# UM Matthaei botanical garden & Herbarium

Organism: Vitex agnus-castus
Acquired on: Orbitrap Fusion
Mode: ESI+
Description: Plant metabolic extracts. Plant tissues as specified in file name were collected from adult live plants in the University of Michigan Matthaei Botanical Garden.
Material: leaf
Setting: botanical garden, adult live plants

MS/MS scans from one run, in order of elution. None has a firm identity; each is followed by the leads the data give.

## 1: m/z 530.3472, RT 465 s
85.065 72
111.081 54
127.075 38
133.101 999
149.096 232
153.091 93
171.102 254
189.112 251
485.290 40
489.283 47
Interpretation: Likely formula C31H44O6 ([M+NH4]+, ion C31H48NO6+). Confidence 0.89.
Peak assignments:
  85.065 C5H9O+
  111.081 C7H11O+
  133.101 C10H13+
  149.096 C10H13O+
  153.091 C9H13O2+
  171.102 C9H15O3+
  189.112 C9H17O4+
  485.290 C29H41O6+

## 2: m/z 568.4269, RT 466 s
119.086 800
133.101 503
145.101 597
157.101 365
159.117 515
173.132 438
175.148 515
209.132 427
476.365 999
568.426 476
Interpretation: Low-mass fragments fit 173.132 C13H17+, 159.117 C12H15+, 157.101 C12H13+, 145.101 C11H13+, 133.101 C10H13+, 119.086 C9H11+. Tentative formulas, best first: C38H54N3O+, score 0.10.

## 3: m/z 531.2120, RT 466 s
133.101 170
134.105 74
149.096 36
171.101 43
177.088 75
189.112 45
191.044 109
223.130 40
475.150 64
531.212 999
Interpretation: Precursor loses C4H8 to 475.150. Low-mass fragments fit 133.101 C10H13+.

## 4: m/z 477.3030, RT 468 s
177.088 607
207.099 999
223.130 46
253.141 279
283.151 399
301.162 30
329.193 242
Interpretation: No confident match or formula.

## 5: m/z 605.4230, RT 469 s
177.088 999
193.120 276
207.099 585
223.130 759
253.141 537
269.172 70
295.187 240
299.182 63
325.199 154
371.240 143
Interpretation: Tentative formulas, best first: C30H62NaO10+, score 0.11.

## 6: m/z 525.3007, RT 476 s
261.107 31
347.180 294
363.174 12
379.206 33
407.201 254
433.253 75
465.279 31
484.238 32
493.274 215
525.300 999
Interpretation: Precursor loses CH4O to 493.274, C2H4O2 to 465.279. Tentative formulas, best first: C35H41O4+, score 0.55; C27H45N2O6S+, score 0.14. Assuming C35H41O4+: assigned ions: 493.274 C34H37O3+, 465.279 C33H37O2+, 433.253 C32H33O+, 407.201 C29H27O2+, 379.206 C28H27O+, 347.180 C27H23+.

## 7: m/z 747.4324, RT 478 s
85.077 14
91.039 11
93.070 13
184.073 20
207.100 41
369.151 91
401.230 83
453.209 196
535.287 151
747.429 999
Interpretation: Low-mass fragments fit 93.070 C7H9+, 91.039 C3H7O3+, 85.077 C4H9N2+.

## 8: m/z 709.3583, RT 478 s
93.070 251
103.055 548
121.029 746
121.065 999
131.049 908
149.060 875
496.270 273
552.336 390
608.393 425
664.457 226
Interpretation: Low-mass fragments fit 121.065 C8H9O+, 103.055 C8H7+, 93.070 C7H9+.

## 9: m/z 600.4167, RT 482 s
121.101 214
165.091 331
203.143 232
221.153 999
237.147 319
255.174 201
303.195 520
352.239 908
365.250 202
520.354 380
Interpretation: Low-mass fragments fit 121.101 C9H13+.

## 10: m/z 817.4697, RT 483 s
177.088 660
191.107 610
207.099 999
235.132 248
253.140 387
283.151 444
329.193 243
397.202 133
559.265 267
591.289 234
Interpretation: Not annotated.

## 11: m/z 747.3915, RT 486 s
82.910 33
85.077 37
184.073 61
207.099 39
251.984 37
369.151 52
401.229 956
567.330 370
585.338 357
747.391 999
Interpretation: Tentative composition C38H60NaO13+. Confidence 0.76.
Peak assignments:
  207.099 C10H16NaO3+
  401.229 C22H34NaO5+
  567.330 C32H48NaO7+
  585.338 C32H50NaO8+
  747.391 precursor

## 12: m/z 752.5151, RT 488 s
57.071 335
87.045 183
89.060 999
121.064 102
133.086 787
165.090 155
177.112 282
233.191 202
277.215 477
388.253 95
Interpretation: Likely CC(C)(C)CC(C)(C)c1ccc(OCCOCCOCCOCCOCCOCCOCCOCCOCCOCCOCCOCCO)cc1 (C38H70O13, [M+NH4]+). Likely class: Benzene and substituted derivatives. Confidence 0.73.
Peak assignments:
  57.071 C4H9+ (*C(C)(C)C)
  87.045 C4H7O2+
  89.060 C4H9O2+ (*CCOCCO)
  121.064 C8H9O+
  133.086 C6H13O3+ (*CCOCCOCCO)
  165.090 C10H13O2+
  177.112 C8H17O4+ (*CCOCCOCCOCCO)
  233.191 C16H25O+ (*CCOc1ccc(C(C)(C)CC(C)(C)C)cc1)
  277.215 C18H29O2+ (*CCOCCOc1ccc(C(C)(C)CC(C)(C)C)cc1)
Ranked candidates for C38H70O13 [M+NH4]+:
  CC(C)(C)CC(C)(C)c1ccc(OCCOCCOCCOCCOCCOCCOCCOCCOCCOCCOCCOCCO)cc1 (0.73)
  CCCCCCCCc1ccc(OCCOCCOCCOCCOCCOCCOCCOCCOCCOCCOCCOCCO)cc1 (0.04)
  not listed (0.23)

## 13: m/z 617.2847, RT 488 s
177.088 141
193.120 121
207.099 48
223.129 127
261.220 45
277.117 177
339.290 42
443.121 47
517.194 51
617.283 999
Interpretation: No confident match or formula.

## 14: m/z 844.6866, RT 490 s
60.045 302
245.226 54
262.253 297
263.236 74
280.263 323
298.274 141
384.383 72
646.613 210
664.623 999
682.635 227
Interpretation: Tentatively the lipid HexCer 42:1;O4 (C48H93NO10, [M+H]+). Confidence 0.60.
Peak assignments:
  60.045 C2H6NO+
  245.226 C18H29+
  262.253 C18H32N+
  263.236 C18H31O+
  280.263 C18H34NO+
  298.274 C18H36NO2+
  384.383 C24H50NO2+
  646.613 C42H80NO3+
  664.623 C42H82NO4+
  682.635 C42H84NO5+

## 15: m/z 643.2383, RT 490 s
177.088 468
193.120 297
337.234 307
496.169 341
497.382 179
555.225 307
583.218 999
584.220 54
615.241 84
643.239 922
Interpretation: Likely formula C34H34N4O9 ([M+H]+, ion C34H35N4O9+). This scan alone may not settle the call. Confidence 0.78.
Peak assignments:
  177.088 C6H13N2O4+
  555.225 C31H31N4O6+
  583.218 C32H31N4O7+
  643.239 precursor

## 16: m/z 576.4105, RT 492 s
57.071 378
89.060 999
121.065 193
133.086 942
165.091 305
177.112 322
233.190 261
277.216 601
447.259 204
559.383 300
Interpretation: [M+NH4]+ of C30H54O9; best candidate, uncertain: Anapoe-X-114, CC(C)(C)CC(C)(C)c1ccc(OCCOCCOCCOCCOCCOCCOCCOCCO)cc1. Confidence 0.54.
Peak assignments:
  57.071 C4H9+
  89.060 C4H9O2+
  121.065 C8H9O+
  133.086 C6H13O3+
  165.091 C10H13O2+
  177.112 C8H17O4+
  233.190 C16H25O+
  277.216 C18H29O2+
  447.259 C22H39O9+
  559.383 C30H55O9+
Ranked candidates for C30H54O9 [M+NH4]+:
  Anapoe-X-114, CC(C)(C)CC(C)(C)c1ccc(OCCOCCOCCOCCOCCOCCOCCOCCO)cc1 (0.54)
  CCCCCCCCc1ccc(OCCOCCOCCOCCOCCOCCOCCOCCO)cc1 (0.11)
  not listed (0.35)

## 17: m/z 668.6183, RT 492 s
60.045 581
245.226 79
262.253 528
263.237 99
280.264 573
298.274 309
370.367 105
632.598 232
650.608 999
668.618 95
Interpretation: Likely formula C41H81NO5 ([M+H]+, ion C41H82NO5+). Confidence 0.97.
Peak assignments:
  60.045 C2H6NO+
  245.226 C18H29+
  262.253 C18H32N+
  263.237 C18H31O+
  280.264 C18H34NO+
  298.274 C18H36NO2+
  370.367 C23H48NO2+
  632.598 C41H78NO3+
  650.608 C41H80NO4+
  668.618 precursor

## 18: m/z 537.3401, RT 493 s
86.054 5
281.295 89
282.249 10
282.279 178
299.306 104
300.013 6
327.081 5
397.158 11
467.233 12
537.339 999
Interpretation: Composition C28H50NaO8+; not identified further. This ion alone may not settle the call.

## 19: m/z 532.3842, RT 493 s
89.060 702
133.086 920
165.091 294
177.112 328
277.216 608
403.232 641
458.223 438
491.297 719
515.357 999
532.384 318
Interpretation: Likely CC(C)(C)CC(C)(C)c1ccc(OCCOCCOCCOCCOCCOCCOCCO)cc1 (C28H50O8, [M+NH4]+). Confidence 0.76.
Peak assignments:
  165.091 C10H13O2+
  277.216 C18H29O2+ (*CCOCCOc1ccc(C(C)(C)CC(C)(C)C)cc1)
  403.232 C20H35O8+ (*c1ccc(OCCOCCOCCOCCOCCOCCOCCO)cc1)
  515.357 C28H51O8+
  532.384 precursor
Ranked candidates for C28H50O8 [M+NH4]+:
  CC(C)(C)CC(C)(C)c1ccc(OCCOCCOCCOCCOCCOCCOCCO)cc1 (0.76)
  not listed (0.24)

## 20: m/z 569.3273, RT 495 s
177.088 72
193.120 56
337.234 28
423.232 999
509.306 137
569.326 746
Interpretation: Precursor loses C2H4O2 to 509.306.

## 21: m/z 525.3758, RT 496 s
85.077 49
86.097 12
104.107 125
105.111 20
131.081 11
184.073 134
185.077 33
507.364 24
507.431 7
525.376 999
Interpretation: Composition C26H55NO7P+; not identified further. The selected precursor is its M+1 isotope peak. Confidence 0.90.

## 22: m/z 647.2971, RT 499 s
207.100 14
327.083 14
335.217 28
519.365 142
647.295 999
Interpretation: Composition C39H44NaO7+; not identified further. This ion alone may not settle the call.

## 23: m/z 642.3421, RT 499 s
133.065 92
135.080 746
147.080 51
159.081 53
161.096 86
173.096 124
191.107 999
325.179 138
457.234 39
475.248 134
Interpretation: [M+NH4]+ of C39H44O7; best candidate, uncertain: CC(C)(c1ccc(OCC(O)COc2ccc(C(C)(C)c3ccc(OCC4CO4)cc3)cc2)cc1)c1ccc(OCC2CO2)cc1. Confidence 0.69.
Peak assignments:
  133.065 C9H9O+
  135.080 C9H11O+
  147.080 C10H11O+
  159.081 C11H11O+
  161.096 C11H13O+
  173.096 C12H13O+
  191.107 C12H15O2+
  325.179 C21H25O3+
  475.248 C30H35O5+
Ranked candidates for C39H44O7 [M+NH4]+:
  CC(C)(c1ccc(OCC(O)COc2ccc(C(C)(C)c3ccc(OCC4CO4)cc3)cc2)cc1)c1ccc(OCC2CO2)cc1 (0.69)
  not listed (0.31)

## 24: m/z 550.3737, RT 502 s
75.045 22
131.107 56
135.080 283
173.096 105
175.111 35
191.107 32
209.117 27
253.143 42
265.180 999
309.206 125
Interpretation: [M+NH4]+ of C31H48O7; best candidate, uncertain: CCCCOCCOCC(O)COc1ccc(C(C)(C)c2ccc(OCC(O)COCCCC)cc2)cc1. Confidence 0.65.
Peak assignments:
  131.107 C7H15O2+
  135.080 C9H11O+
  173.096 C12H13O+
  253.143 C14H21O4+
  265.180 C16H25O3+
  309.206 C18H29O4+
Ranked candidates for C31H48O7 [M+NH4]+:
  CCCCOCCOCC(O)COc1ccc(C(C)(C)c2ccc(OCC(O)COCCCC)cc2)cc1 (0.65)
  CC(C)COCCOCC(O)COc1ccc(C(C)(C)c2ccc(OCC(O)COCC(C)C)cc2)cc1 (in silico) (0.03)
  not listed (0.32)

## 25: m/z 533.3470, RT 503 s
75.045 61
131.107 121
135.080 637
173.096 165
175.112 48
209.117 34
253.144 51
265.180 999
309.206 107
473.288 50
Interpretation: Likely CCCCOCCOCC(O)COc1ccc(C(C)(C)c2ccc(OCC(O)COCCCC)cc2)cc1 (C31H48O7, [M+H]+). Likely class: Benzene and substituted derivatives. Confidence 0.74.
Peak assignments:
  75.045 C3H7O2+
  131.107 C7H15O2+
  135.080 C9H11O+
  173.096 C12H13O+
  175.112 C12H15O+
  253.144 C14H21O4+
  265.180 C16H25O3+ (*C(C)(C)c1ccc(OCC(O)COCCCC)cc1)
  309.206 C18H29O4+ (*C(C)(C)c1ccc(OCC(O)COCCOCCCC)cc1)
Ranked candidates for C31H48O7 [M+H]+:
  CCCCOCCOCC(O)COc1ccc(C(C)(C)c2ccc(OCC(O)COCCCC)cc2)cc1 (0.74)
  not listed (0.26)

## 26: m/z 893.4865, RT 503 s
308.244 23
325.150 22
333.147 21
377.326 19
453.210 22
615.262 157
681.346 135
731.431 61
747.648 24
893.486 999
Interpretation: Tentative composition C45H74NaO16+. This scan alone may not settle the call. Confidence 0.76.
Peak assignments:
  325.150 C13H25O9+
  333.147 C20H22NaO3+
  377.326 C21H45O5+
  731.431 C39H64NaO11+
  893.486 precursor

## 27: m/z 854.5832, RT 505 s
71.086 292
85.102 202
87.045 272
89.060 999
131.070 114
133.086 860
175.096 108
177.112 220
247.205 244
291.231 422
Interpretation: Tentatively CCCCCCCCCc1ccc(OCCOCCOCCOCCOCCOCCOCCOCCOCCOCCOCCOCCOCCOCCO)cc1 or a related isomer (C43H80O15, [M+NH4]+). Confidence 0.52.
Peak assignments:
  71.086 C5H11+
  85.102 C6H13+
  87.045 C4H7O2+
  89.060 C4H9O2+
  131.070 C6H11O3+
  133.086 C6H13O3+
  175.096 C8H15O4+
  177.112 C8H17O4+
  247.205 C17H27O+
  291.231 C19H31O2+
Ranked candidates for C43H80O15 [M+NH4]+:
  CCCCCCCCCc1ccc(OCCOCCOCCOCCOCCOCCOCCOCCOCCOCCOCCOCCOCCOCCO)cc1 (0.33)
  CCC(C)CCC(CC)c1ccc(OCCOCCOCCOCCOCCOCCOCCOCCOCCOCCOCCOCCOCCOCCO)cc1 (0.06)
  CCCCCCC(C)(C)c1ccc(OCCOCCOCCOCCOCCOCCOCCOCCOCCOCCOCCOCCOCCOCCO)cc1 (0.04)
  not listed (0.57)

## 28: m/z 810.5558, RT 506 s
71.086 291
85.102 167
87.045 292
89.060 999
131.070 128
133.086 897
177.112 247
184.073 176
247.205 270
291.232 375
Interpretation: Tentatively CCCCCCCCCc1ccc(OCCOCCOCCOCCOCCOCCOCCOCCOCCOCCOCCOCCOCCO)cc1 or a related isomer (C41H76O14, [M+NH4]+). Confidence 0.52.
Peak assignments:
  71.086 C5H11+
  85.102 C6H13+
  87.045 C4H7O2+
  89.060 C4H9O2+
  131.070 C6H11O3+
  133.086 C6H13O3+
  177.112 C8H17O4+
  184.073 C9H12O4+•
  247.205 C17H27O+
  291.232 C19H31O2+
Ranked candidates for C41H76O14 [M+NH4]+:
  CCCCCCCCCc1ccc(OCCOCCOCCOCCOCCOCCOCCOCCOCCOCCOCCOCCOCCO)cc1 (0.23)
  CCCCCCC(C)(C)c1ccc(OCCOCCOCCOCCOCCOCCOCCOCCOCCOCCOCCOCCOCCO)cc1 (0.05)
  CCC(C)CCC(CC)c1ccc(OCCOCCOCCOCCOCCOCCOCCOCCOCCOCCOCCOCCOCCO)cc1 (0.05)
  CCCCCC(C)(CC)c1ccc(OCCOCCOCCOCCOCCOCCOCCOCCOCCOCCOCCOCCOCCO)cc1 (0.03)
  not listed (0.64)

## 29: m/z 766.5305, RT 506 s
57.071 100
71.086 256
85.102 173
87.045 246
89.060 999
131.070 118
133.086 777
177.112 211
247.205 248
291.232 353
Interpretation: Tentatively CCCCCCCCCc1ccc(OCCOCCOCCOCCOCCOCCOCCOCCOCCOCCOCCOCCO)cc1 or a related isomer (C39H72O13, [M+NH4]+). Confidence 0.52.
Peak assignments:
  57.071 C4H9+
  71.086 C5H11+
  85.102 C6H13+
  87.045 C4H7O2+
  89.060 C4H9O2+
  131.070 C6H11O3+
  133.086 C6H13O3+
  177.112 C8H17O4+
  247.205 C17H27O+
  291.232 C19H31O2+
Ranked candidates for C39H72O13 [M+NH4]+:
  CCCCCCCCCc1ccc(OCCOCCOCCOCCOCCOCCOCCOCCOCCOCCOCCOCCO)cc1 (0.33)
  CCCCCCC(C)(C)c1ccc(OCCOCCOCCOCCOCCOCCOCCOCCOCCOCCOCCOCCO)cc1 (0.04)
  not listed (0.63)

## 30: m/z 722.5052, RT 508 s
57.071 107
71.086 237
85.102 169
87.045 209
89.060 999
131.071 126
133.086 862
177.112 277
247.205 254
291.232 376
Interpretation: Tentatively CCCCCCCCCc1ccc(OCCOCCOCCOCCOCCOCCOCCOCCOCCOCCOCCO)cc1 or a related isomer (C37H68O12, [M+NH4]+). Likely class: Phenol ethers. Confidence 0.52.
Peak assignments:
  57.071 C4H9+
  71.086 C5H11+
  85.102 C6H13+
  87.045 C4H7O2+
  89.060 C4H9O2+
  131.071 C6H11O3+
  133.086 C6H13O3+
  177.112 C8H17O4+
  247.205 C17H27O+
  291.232 C19H31O2+
Ranked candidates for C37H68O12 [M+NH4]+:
  CCCCCCCCCc1ccc(OCCOCCOCCOCCOCCOCCOCCOCCOCCOCCOCCO)cc1 (0.37)
  CCCCCCC(C)(C)c1ccc(OCCOCCOCCOCCOCCOCCOCCOCCOCCOCCOCCO)cc1 (0.11)
  CCC(C)CCC(CC)c1ccc(OCCOCCOCCOCCOCCOCCOCCOCCOCCOCCOCCO)cc1 (0.06)
  not listed (0.46)

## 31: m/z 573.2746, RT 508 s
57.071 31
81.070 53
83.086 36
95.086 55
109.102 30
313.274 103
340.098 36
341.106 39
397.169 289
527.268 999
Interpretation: Precursor loses CH2O2 to 527.268. Tentative formulas, best first: C37H37N2O4+, score 0.64. If right, neutral C37H36N2O4, [M+H]+. Assuming C37H37N2O4+: assigned ions: 527.268 C36H35N2O2+, 397.169 C29H21N2+, 95.086 C7H11+, 81.070 C6H9+.
